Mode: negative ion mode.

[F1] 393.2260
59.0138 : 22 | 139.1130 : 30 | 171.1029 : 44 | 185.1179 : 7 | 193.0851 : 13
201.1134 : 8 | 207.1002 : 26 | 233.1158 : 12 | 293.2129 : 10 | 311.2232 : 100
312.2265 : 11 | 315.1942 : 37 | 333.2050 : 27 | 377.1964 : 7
Neutral losses: C2H4O2 to 333.2050. Fragments with one fitting formula: 171.1029 C9H15O3-, 139.1130 C9H15O-, 59.0138 C2H3O2-. Collision energy 27.5.

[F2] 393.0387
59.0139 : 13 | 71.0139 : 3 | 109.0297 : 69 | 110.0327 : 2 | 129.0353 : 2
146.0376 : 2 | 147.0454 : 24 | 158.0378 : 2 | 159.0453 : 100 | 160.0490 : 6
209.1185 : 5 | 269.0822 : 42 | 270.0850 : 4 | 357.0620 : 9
Likely O=C1OC(c2ccc(O)c(O)c2)C2C(=O)OC(c3ccc(O)c(O)c3)C12 or a close isomer (C18H14O8, [M+Cl]-). Class: Lignan lactones. Estimated probability 0.76. Collision energy 27.5.
Peak assignments: 357.0620 C18H13O8- | 269.0822 C16H13O4- | 159.0453 C10H7O2- | 147.0454 C9H7O2- | 109.0297 C6H5O2- | 59.0139 C2H3O2-
Structure candidates for C18H14O8 [M+Cl]-, most likely first: O=C1OC(c2ccc(O)c(O)c2)C2C(=O)OC(c3ccc(O)c(O)c3)C12, p=0.44 | Phellinsin A, O=C1OC(c2ccc(O)c(O)c2)C(C(=O)O)C1=Cc1ccc(O)c(O)c1, p=0.06 | O=C(O)C=Cc1ccc(O)c(O)c1C(=Cc1ccc(O)c(O)c1)C(=O)O, p=0.06 | none of these, p=0.44

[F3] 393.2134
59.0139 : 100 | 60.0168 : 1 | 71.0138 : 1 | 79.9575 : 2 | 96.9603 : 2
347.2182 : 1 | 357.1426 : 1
Fragments with one fitting formula: 59.0139 C2H3O2-. Formula candidates: C18H33O9- 0.79. Collision energy 27.5.

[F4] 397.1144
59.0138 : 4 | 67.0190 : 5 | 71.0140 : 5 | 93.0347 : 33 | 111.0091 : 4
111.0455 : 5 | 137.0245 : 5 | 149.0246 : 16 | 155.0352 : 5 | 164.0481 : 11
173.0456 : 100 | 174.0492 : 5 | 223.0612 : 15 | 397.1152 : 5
Tentatively 4-Sinapoylquinic acid, COc1cc(C=CC(=O)OC2C(O)CC(O)(C(=O)O)CC2O)cc(OC)c1O or a related isomer (C18H22O10, [M-H]-). Class: Organooxygen compounds. Estimated probability 0.52. Collision energy 27.5.
Peak assignments: 397.1152 C18H21O10- (precursor) | 223.0612 C11H11O5- | 173.0456 C7H9O5- | 164.0481 C9H8O3-• | 155.0352 C7H7O4- | 149.0246 C8H5O3- | 137.0245 C7H5O3- | 111.0455 C6H7O2- | 111.0091 C5H3O3- | 93.0347 C6H5O- | 71.0140 C3H3O2- | 67.0190 C4H3O- | 59.0138 C2H3O2-
Structure candidates for C18H22O10 [M-H]-, most likely first: 4-Sinapoylquinic acid, COc1cc(C=CC(=O)OC2C(O)CC(O)(C(=O)O)CC2O)cc(OC)c1O, p=0.30 | 3-O-sinapoylquinic acid, COc1cc(C=CC(=O)OC2CC(O)(C(=O)O)CC(O)C2O)cc(OC)c1O, p=0.08 | none of these, p=0.62

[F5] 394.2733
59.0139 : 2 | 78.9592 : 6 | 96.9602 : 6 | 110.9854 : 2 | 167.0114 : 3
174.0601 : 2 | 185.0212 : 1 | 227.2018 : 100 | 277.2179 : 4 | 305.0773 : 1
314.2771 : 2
Formula candidates: C19H41NO5P- 0.89. Top candidate: [M-H]- of C19H42NO5P. Assuming C19H41NO5P-: main product ions: 227.2018 C14H27O2-, 78.9592 O3P-. Collision energy 27.5.

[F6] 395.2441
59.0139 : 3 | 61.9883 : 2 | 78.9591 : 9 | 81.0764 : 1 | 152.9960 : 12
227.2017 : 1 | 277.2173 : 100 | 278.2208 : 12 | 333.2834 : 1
Tentative composition C22H35O6-. Estimated probability 0.78. Collision energy 27.5.
Peak assignments: 277.2173 C18H29O2-

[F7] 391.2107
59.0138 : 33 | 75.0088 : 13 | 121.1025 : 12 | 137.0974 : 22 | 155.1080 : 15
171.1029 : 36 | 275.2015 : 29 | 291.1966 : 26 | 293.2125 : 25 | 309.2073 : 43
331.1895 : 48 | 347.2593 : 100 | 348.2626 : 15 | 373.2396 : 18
Neutral losses: C2H4O2 to 331.1895. Fragments with one fitting formula: 171.1029 C9H15O3-, 155.1080 C9H15O2-, 137.0974 C9H13O-, 121.1025 C9H13-, 75.0088 C2H3O3-, 59.0138 C2H3O2-. Collision energy 27.5.

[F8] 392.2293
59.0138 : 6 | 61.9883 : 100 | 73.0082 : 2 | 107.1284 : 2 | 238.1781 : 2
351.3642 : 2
Tentative composition C18H34NO8-. Estimated probability 0.78. Collision energy 27.5.
Peak assignments: 59.0138 C2H3O2-

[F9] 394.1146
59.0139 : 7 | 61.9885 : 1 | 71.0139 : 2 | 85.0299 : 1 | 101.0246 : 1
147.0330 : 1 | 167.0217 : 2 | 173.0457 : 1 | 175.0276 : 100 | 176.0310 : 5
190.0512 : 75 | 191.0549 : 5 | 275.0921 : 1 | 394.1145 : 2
Tentative composition C18H20NO9-. Estimated probability 0.79. Collision energy 27.5.
Peak assignments: 394.1145 C18H20NO9- (precursor) | 190.0512 C10H8NO3- | 175.0276 C9H5NO3-• | 59.0139 C2H3O2-

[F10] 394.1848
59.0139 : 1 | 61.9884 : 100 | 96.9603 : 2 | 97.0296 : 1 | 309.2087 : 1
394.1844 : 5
Formula candidates: C13H33NO10P- 0.08. Collision energy 27.5.

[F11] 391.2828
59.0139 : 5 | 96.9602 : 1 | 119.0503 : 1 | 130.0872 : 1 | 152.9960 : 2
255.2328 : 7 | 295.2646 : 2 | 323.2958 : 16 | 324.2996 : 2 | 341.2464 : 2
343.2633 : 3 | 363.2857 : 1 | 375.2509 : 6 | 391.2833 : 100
Fragments with one fitting formula: 130.0872 C6H12NO2-, 59.0139 C2H3O2-. Collision energy 27.5.

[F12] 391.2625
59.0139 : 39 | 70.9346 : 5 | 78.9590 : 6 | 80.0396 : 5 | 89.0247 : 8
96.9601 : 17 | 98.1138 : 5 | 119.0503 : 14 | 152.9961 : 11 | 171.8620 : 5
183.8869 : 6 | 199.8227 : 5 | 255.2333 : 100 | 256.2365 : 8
Fragments with one fitting formula: 89.0247 C3H5O3-, 59.0139 C2H3O2-. Formula candidates: C20H40O5P- 0.32. Collision energy 27.5.

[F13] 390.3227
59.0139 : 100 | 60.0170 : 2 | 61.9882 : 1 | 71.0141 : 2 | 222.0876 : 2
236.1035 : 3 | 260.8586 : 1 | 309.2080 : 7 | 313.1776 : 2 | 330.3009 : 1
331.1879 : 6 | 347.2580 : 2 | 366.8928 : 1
Tentative composition C21H44NO5-. Estimated probability 0.79. Collision energy 27.5.
Peak assignments: 59.0139 C2H3O2-

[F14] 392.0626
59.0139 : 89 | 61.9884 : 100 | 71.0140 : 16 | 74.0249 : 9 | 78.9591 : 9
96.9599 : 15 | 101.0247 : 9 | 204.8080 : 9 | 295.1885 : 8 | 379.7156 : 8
Formula candidates: C17H14NO10- 0.83. Assuming C17H14NO10-: main product ions: 101.0247 C4H5O3-, 74.0249 C2H4NO2-, 71.0140 C3H3O2-, 59.0139 C2H3O2-. Collision energy 27.5.

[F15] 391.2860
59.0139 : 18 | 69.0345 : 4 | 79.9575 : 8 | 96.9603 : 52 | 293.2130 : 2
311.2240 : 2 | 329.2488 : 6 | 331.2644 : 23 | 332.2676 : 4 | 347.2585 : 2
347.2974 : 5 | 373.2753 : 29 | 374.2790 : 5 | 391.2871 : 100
Composition C24H39O4-; not identified further. Estimated probability 1.00. Collision energy 27.5.
Peak assignments: 391.2871 C24H39O4- (precursor) | 373.2753 C24H37O3- | 331.2644 C22H35O2- | 329.2488 C22H33O2- | 311.2240 C18H31O4- | 293.2130 C18H29O3- | 69.0345 C4H5O- | 59.0139 C2H3O2-

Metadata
Source given for the study: Phyllostachys edulis
Instrument: Q Exactive
Project: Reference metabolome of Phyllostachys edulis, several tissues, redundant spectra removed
